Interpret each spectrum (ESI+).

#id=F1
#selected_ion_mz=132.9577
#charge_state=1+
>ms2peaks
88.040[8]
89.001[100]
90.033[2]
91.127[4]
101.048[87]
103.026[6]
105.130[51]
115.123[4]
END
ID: Reads as inorganic or metal-containing ion. This scan alone may not settle the call. Observed at 9.9 min.

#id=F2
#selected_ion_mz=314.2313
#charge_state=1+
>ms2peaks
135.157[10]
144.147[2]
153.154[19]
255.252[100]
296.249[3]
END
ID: Ion formula probably C17H32NO4+. This scan alone may not settle the call. Some main peaks are unassigned, so the spectrum may be mixed. Observed at 10.7 min.

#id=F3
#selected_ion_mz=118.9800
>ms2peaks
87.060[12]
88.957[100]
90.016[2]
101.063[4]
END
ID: Reads as inorganic or metal-containing ion. This scan alone may not settle the call. Observed at 10.7 min.

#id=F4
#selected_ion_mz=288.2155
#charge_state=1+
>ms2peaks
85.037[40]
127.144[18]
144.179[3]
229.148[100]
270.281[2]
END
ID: Ion formula probably C15H30NO4+. This scan alone may not settle the call. Some main peaks are unassigned, so the spectrum may be mixed. Observed at 10.4 min.

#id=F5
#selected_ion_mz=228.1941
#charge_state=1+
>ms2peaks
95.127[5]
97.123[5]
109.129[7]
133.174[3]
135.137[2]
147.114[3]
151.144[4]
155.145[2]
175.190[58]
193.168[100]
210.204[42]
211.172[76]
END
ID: Ion formula probably C13H26NO2+. This scan alone may not settle the call. Some main peaks are unassigned, so the spectrum may be mixed. Observed at 11.1 min.

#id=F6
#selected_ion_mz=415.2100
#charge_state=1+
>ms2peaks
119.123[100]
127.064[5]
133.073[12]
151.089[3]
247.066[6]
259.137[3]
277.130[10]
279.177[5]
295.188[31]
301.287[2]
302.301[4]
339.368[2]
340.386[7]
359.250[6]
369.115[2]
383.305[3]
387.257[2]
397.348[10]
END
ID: Ion formula probably C24H31O6+. This scan alone may not settle the call. Some main peaks are unassigned, so the spectrum may be mixed. Observed at 11.6 min.

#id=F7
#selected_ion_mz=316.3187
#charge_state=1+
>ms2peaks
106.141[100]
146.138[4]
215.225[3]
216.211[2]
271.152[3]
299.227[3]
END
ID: Ion formula probably C19H42NO2+. This scan alone may not settle the call. Some main peaks are unassigned, so the spectrum may be mixed. Observed at 11.1 min.

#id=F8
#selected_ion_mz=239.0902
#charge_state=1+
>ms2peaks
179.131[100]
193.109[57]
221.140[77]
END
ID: Ion formula probably C12H15O5+. This scan alone may not settle the call. Some main peaks are unassigned, so the spectrum may be mixed. Observed at 10.1 min.

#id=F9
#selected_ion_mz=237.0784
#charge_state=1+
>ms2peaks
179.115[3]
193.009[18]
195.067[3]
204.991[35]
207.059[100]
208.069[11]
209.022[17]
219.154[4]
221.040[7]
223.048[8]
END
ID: Reads as siloxane background ion. This scan alone may not settle the call. Observed at 11.4 min.

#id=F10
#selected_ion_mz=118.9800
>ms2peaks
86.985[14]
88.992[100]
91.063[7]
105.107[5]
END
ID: Reads as inorganic or metal-containing ion. This scan alone may not settle the call. Observed at 9.6 min.

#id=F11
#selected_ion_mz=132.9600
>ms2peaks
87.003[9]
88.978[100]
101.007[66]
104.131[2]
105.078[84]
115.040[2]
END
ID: Reads as inorganic or metal-containing ion. This scan alone may not settle the call. Observed at 10.8 min.

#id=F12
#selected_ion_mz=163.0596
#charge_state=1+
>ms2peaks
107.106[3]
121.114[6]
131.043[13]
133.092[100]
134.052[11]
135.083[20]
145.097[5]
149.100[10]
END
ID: Ion formula probably C6H11O5+. This scan alone may not settle the call. Some main peaks are unassigned, so the spectrum may be mixed. Observed at 10.4 min.

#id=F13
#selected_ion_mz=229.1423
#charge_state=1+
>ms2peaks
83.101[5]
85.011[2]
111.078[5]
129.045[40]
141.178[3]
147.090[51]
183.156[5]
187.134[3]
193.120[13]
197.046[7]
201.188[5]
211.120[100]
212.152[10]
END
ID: Ion formula probably C12H21O4+. This scan alone may not settle the call. Some main peaks are unassigned, so the spectrum may be mixed. Observed at 10.4 min.

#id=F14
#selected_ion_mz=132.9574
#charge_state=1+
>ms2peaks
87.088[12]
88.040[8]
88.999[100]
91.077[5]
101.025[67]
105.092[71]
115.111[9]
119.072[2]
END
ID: Reads as inorganic or metal-containing ion. This scan alone may not settle the call. Observed at 10.4 min.

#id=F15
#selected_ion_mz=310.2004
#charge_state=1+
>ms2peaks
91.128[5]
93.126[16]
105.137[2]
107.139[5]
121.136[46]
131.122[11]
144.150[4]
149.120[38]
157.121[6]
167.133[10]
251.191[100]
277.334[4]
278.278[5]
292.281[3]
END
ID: Ion formula probably C15H29NNaO4+. This ion alone may not settle the call. Some main peaks are unassigned, so the spectrum may be mixed. Observed at 10.3 min.

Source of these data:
Organism: Homo sapiens
Instrument: LTQ Orbitrap Velos (Thermo Scientific)
Material: maternal plasma
Data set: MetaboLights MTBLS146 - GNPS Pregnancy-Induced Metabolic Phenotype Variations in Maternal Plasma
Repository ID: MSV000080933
